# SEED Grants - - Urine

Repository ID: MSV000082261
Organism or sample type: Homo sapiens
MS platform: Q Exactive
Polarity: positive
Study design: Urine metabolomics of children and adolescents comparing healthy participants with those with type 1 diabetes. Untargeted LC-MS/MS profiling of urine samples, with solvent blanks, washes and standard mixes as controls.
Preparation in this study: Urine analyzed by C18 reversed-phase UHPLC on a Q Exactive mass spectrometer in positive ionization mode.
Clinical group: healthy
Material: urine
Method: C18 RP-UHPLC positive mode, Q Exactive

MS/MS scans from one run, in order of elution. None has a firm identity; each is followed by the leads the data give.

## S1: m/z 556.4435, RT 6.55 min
{57.0704, 25} [C4H9+],
{68.0308, 3},
{69.0591, 3},
{71.0857, 23} [C5H11+],
{73.0650, 5} [C4H9O+],
{85.1011, 15} [C6H13+],
{87.0441, 8} [C4H7O2+],
{89.0597, 100} [C4H9O2+],
{97.1011, 4},
{99.1164, 4},
{106.9848, 4},
{133.0858, 51} [C6H13O3+],
{142.1530, 4},
{147.9974, 4},
{177.1121, 20} [C8H17O4+],
{320.1655, 4},
{490.6873, 4},
{498.0896, 4},
{529.2426, 5}
Assignment: [M+NH4]+ of C28H58O9; probably Octaethylene glycol monododecyl ether, CCCCCCCCCCCCOCCOCCOCCOCCOCCOCCOCCOCCO or a near isomer. Likely class: Organooxygen compounds. (p = 0.74).
Chance of each structure for C28H58O9 [M+NH4]+: Octaethylene glycol monododecyl ether, CCCCCCCCCCCCOCCOCCOCCOCCOCCOCCOCCOCCO (0.74); other (0.26)

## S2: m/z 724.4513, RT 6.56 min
{57.0704, 20} [C4H9+],
{70.0998, 4},
{71.0858, 20} [C5H11+],
{73.0651, 7} [C4H9O+],
{85.1012, 15} [C6H13+],
{87.0443, 6} [C4H7O2+],
{89.0597, 100} [C4H9O2+],
{133.0857, 45} [C6H13O3+],
{177.1125, 7} [C8H17O4+],
{221.1385, 5} [C10H21O5+],
{335.3479, 5}
Assignment: Tentatively CCCCCCCCCCCCOCCOCCOCCOCCOCCOCCOCCOCCOCCOCCOS(=O)(=O)O or a related isomer (C32H66O14S, [M+NH4]+). Likely class: Organic sulfuric acids and derivatives. (p = 0.61).
Chance of each structure for C32H66O14S [M+NH4]+: CCCCCCCCCCCCOCCOCCOCCOCCOCCOCCOCCOCCOCCOCCOS(=O)(=O)O (0.61); other (0.39)

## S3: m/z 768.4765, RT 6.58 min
{56.0170, 3},
{57.0703, 28} [C4H9+],
{71.0857, 23} [C5H11+],
{85.1013, 9} [C6H13+],
{87.0439, 6} [C4H7O2+],
{89.0597, 100} [C4H9O2+],
{117.0910, 7} [C6H13O2+],
{133.0857, 41} [C6H13O3+],
{143.1319, 4},
{177.1117, 20} [C8H17O4+],
{257.2461, 6} [C16H33O2+],
{364.0334, 4},
{510.6816, 4},
{624.1078, 5},
{732.4932, 5}
Assignment: Best ion formula, uncertain: C34H74NO15S+. (p = 0.58).
Chance of each structure for C34H70O15S [M+NH4]+: CCCCCCCCCCCCOCCOCCOCCOCCOCCOCCOCCOCCOCCOCCOCCOS(=O)(=O)O (0.49); other (0.51)

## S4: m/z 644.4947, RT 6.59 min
{57.0704, 13} [C4H9+],
{71.0858, 29} [C5H11+],
{85.1011, 10} [C6H13+],
{87.0439, 7} [C4H7O2+],
{89.0597, 100} [C4H9O2+],
{133.0859, 63} [C6H13O3+],
{185.8842, 7},
{271.3105, 7},
{286.1048, 7},
{508.0662, 8}
Assignment: Tentatively CCCCCCCCCCCCOCCOCCOCCOCCOCCOCCOCCOCCOCCOCCO or a related isomer (C32H66O11, [M+NH4]+). Likely class: Organooxygen compounds. (p = 0.51).
Chance of each structure for C32H66O11 [M+NH4]+: CCCCCCCCCCCCOCCOCCOCCOCCOCCOCCOCCOCCOCCOCCO (0.51); other (0.49)

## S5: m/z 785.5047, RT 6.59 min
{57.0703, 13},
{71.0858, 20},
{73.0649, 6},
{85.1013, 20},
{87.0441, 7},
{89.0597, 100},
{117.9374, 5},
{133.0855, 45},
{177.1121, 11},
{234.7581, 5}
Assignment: Low-mass fragments fit 89.0597 C4H9O2+, 87.0441 C4H7O2+, 85.1013 C6H13+, 73.0649 C4H9O+, 71.0858 C5H11+, 57.0703 C4H9+. Commonly read as 89.0597 (polyethylene glycol unit), though other structures fit. No formula scored well. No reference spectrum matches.

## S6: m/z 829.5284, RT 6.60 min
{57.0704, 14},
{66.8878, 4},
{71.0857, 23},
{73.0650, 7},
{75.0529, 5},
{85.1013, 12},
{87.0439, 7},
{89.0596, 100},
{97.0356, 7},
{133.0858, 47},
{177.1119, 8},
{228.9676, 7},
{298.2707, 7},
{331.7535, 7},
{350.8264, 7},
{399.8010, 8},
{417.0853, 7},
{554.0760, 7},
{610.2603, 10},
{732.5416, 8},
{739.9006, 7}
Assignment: Low-mass fragments fit 133.0858 C6H13O3+, 89.0596 C4H9O2+, 87.0439 C4H7O2+, 85.1013 C6H13+, 73.0650 C4H9O+, 71.0857 C5H11+, 57.0704 C4H9+. Commonly read as 133.0858 (polyethylene glycol unit), 89.0596 (polyethylene glycol unit), though other structures fit. No formula scored well. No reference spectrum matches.

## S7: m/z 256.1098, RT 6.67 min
{57.0705, 5} [C4H9+],
{89.0597, 14},
{98.9862, 8},
{116.9976, 8},
{133.0858, 12},
{135.0076, 12},
{152.9738, 28},
{159.0193, 12},
{170.9847, 7},
{177.0300, 44},
{184.0520, 9} [C9H11ClNO+ (loss of C4H8O)],
{194.9957, 9},
{215.2623, 7},
{238.0988, 100} [C13H17ClNO+ (loss of H2O)],
{239.1497, 9}
Assignment: Tentatively hydroxybupropion, CC(NC(C)(C)CO)C(=O)c1cccc(Cl)c1 or a related isomer (C13H18ClNO2, [M+H]+). (p = 0.60).
Chance of each structure for C13H18ClNO2 [M+H]+: hydroxybupropion, CC(NC(C)(C)CO)C(=O)c1cccc(Cl)c1 (0.39); Radafaxine, CC1NC(C)(C)COC1(O)c1cccc(Cl)c1 (0.15); other (0.46)

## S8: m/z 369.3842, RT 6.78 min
{71.0857, 4} [C5H11+],
{324.3256, 100} [C21H42NO+ (loss of C2H7N)],
{325.3294, 11},
{369.3839, 68} [precursor]
Assignment: [M+H]+ of C23H48N2O; probably Stearamidopropyl dimethylamine, CCCCCCCCCCCCCCCCCC(=O)NCCCN(C)C or a near isomer. Likely class: Fatty Acyls. (p = 0.78).
Chance of each structure for C23H48N2O [M+H]+: Stearamidopropyl dimethylamine, CCCCCCCCCCCCCCCCCC(=O)NCCCN(C)C (0.78); N-[3-(dimethylamino)propyl]-16-methylheptadecanamide, CC(C)CCCCCCCCCCCCCCC(=O)NCCCN(C)C (0.03); other (0.19)

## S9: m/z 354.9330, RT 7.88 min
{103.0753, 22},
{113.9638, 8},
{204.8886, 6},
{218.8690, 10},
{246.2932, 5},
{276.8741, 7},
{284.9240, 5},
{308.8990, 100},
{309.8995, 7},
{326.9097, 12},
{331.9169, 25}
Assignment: Likely inorganic or metal-containing ion. (p = 0.80)

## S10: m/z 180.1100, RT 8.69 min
{95.0490, 3},
{105.0335, 100} [C7H5O+ (loss of C2H9N3)],
{106.0368, 4},
{116.9719, 45},
{139.9879, 18},
{180.1134, 6} [precursor]
Assignment: Likely formula C9H13N3O ([M+H]+, ion C9H14N3O+). Likely class: Benzene and substituted derivatives. (p = 0.79).
Chance of each structure for C9H13N3O [M+H]+: N,N-bis(aminomethyl)benzamide, NCN(CN)C(=O)c1ccccc1 (0.12); other (0.88)

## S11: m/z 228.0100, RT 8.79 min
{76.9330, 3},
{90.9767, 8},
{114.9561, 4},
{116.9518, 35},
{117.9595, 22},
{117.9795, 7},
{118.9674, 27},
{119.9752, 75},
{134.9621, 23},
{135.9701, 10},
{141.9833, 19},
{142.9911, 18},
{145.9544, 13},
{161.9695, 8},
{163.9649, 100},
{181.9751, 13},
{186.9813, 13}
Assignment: Likely inorganic or metal-containing ion. (p = 0.80)

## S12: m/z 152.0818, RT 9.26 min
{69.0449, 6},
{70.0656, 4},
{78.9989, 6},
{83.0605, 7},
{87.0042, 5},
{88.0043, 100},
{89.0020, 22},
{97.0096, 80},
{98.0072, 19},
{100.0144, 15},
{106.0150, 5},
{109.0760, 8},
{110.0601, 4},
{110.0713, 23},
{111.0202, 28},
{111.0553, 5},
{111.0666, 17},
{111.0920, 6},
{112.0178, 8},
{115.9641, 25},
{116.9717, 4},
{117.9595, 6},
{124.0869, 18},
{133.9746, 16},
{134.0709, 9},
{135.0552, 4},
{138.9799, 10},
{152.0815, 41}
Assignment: Best ion formula, uncertain: C7H10N3O+.

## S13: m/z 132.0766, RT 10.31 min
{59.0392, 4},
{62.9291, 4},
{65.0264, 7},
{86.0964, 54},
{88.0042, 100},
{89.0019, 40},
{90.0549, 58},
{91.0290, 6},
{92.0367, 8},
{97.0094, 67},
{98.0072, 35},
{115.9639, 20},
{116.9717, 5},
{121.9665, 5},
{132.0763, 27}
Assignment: Ion formula C4H10N3O2+; adduct and structure open. Much of the strong signal is not assigned to this ion.

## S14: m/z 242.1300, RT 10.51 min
{64.9849, 3},
{168.0576, 100} [C9H11ClN+ (loss of C4H10O)],
{178.9743, 4},
{186.0680, 14} [C9H13ClNO+ (loss of C4H8)],
{242.1299, 14} [precursor]
Assignment: Tentatively threo-Dihydrobupropion, CC(NC(C)(C)C)C(O)c1cccc(Cl)c1 (C13H20ClNO, [M+H]+). Likely class: Benzene and substituted derivatives. (p = 0.60).
Chance of each structure for C13H20ClNO [M+H]+: threo-Dihydrobupropion, CC(NC(C)(C)C)C(O)c1cccc(Cl)c1 (0.60); CC(NC(C)(C)C)C(O)c1ccccc1Cl (in silico) (0.04); 2-(tert-butylamino)-1-(4-chlorophenyl)propan-1-ol, CC(NC(C)(C)C)C(O)c1ccc(Cl)cc1 (0.03); other (0.33)

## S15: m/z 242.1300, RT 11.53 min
{117.9268, 5},
{161.0822, 7},
{162.0852, 5},
{168.0576, 100} [C9H11ClN+ (loss of C4H10O)],
{169.0624, 4},
{175.1063, 5},
{186.0678, 24} [C9H13ClNO+ (loss of C4H8)],
{200.0936, 6},
{202.1091, 9},
{220.1191, 5},
{242.1309, 20} [precursor]
Assignment: [M+H]+ of C13H20ClNO; probably threo-Dihydrobupropion, CC(NC(C)(C)C)C(O)c1cccc(Cl)c1 or a near isomer. Likely class: Benzene and substituted derivatives. (p = 0.80).
Chance of each structure for C13H20ClNO [M+H]+: threo-Dihydrobupropion, CC(NC(C)(C)C)C(O)c1cccc(Cl)c1 (0.35); other (0.65)

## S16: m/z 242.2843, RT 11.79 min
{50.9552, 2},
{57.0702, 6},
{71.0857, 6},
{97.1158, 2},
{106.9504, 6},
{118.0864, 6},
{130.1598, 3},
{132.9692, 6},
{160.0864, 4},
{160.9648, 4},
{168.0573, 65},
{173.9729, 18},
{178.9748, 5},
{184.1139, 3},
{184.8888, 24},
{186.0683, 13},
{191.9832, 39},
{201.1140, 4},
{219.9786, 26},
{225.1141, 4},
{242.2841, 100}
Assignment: Best ion formula, uncertain: C16H36N+. Much of the strong signal is not assigned to this ion.

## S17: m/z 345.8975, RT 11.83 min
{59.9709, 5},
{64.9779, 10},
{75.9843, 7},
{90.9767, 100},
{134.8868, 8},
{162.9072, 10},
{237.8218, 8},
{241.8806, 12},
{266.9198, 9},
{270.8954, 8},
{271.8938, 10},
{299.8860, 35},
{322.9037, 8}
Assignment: Likely inorganic or metal-containing ion. (p = 0.80)

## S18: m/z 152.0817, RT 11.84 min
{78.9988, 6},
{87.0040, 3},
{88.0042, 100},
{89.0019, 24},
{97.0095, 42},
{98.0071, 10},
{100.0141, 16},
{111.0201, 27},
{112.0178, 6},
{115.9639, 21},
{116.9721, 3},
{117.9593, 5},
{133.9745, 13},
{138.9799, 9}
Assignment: Ion formula C7H10N3O+; adduct and structure open. A better scan would help confirm this. Much of the strong signal is not assigned to this ion.

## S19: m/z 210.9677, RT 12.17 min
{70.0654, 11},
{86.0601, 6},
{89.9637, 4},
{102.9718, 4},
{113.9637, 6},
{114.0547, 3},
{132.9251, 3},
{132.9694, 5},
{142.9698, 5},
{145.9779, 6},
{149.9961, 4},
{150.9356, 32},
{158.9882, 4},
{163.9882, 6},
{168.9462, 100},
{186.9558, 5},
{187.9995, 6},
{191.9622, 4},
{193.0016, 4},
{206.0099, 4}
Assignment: Likely inorganic or metal-containing ion. (p = 0.80)

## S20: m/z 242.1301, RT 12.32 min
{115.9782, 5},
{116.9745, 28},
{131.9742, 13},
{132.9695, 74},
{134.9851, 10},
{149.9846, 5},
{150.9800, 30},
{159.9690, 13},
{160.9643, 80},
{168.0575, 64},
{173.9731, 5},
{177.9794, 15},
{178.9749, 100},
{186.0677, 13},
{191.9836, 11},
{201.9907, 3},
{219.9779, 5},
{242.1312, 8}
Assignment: Best ion formula, uncertain: C13H21ClNO+. Much of the strong signal is not assigned to this ion.

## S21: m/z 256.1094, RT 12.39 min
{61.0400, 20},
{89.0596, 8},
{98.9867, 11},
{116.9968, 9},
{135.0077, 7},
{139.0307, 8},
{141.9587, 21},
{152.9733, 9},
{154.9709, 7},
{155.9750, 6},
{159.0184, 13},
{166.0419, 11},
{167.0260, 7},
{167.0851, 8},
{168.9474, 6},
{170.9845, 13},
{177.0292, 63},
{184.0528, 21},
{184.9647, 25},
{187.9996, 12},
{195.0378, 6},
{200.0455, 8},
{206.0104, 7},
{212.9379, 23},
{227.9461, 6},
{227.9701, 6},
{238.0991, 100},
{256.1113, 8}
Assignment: Tentatively hydroxybupropion, CC(NC(C)(C)CO)C(=O)c1cccc(Cl)c1 (C13H18ClNO2, [M+H]+). Much of the strong signal is not assigned to this ion.
